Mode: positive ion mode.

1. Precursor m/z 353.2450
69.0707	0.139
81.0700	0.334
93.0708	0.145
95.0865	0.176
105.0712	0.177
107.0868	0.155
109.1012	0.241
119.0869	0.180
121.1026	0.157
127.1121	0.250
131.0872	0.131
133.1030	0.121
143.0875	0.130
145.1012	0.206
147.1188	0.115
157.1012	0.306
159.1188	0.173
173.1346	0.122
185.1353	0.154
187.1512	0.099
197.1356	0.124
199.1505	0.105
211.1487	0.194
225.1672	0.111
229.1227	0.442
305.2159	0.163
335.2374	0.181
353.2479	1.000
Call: Peaks explained: 229.1227 C15H17O2+, 157.1012 C12H13+, 81.0700 C6H9+. Composition C24H33O2+; not identified further. RT 3.2 min.

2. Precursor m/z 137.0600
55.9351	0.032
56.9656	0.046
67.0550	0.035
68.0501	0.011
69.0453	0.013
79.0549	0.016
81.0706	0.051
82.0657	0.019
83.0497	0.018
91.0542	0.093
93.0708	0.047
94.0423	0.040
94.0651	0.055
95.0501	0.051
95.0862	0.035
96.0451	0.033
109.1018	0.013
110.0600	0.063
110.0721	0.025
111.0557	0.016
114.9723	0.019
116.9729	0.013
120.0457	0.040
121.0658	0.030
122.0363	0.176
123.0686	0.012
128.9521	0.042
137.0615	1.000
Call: Neutral losses: C2H2O to 95.0501, CO2 to 93.0708, CH2O2 to 91.0542. Fragments with one fitting formula: 95.0501 C6H7O+, 93.0708 C7H9+, 91.0542 C7H7+, 81.0706 C6H9+, 67.0550 C5H7+. Often a marker: 91.0542 (benzyl or tropylium); isomers are possible. RT 3.2 min.

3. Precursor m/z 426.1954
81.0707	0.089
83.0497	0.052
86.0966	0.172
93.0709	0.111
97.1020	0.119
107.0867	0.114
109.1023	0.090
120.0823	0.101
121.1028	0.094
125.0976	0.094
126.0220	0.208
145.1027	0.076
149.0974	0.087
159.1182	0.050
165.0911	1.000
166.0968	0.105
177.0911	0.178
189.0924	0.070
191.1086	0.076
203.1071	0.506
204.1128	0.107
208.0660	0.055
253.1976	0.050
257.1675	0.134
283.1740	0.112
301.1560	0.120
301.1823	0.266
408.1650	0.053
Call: Main product ions: 301.1823 C16H29O3S+, 203.1071 C13H15O2+, 165.0911 C10H13O2+. Likely formula C21H31NO6S ([M+H]+, ion C21H32NO6S+). RT 3.2 min.

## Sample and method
Sample origin: Mus musculus
MS platform: Q-Exactive
Preparation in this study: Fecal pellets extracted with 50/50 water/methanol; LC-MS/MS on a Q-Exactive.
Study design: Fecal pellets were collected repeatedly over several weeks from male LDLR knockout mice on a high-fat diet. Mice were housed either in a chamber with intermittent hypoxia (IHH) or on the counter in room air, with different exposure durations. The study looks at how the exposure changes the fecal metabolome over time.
Extract: 50/50 water/methanol
Setting: On counter
Treatment: room air control
Dose: 8 weeks
Material: feces
Time: collection 14
Genotype: LDLR knockout
Medium: high-fat diet
Cage: 3
Latitude and longitude as deposited: 32.84 N, 117.26 W
Title: Mouse Fecal Metabolites
Keywords: Mouse, Fecal, Feces
Accession: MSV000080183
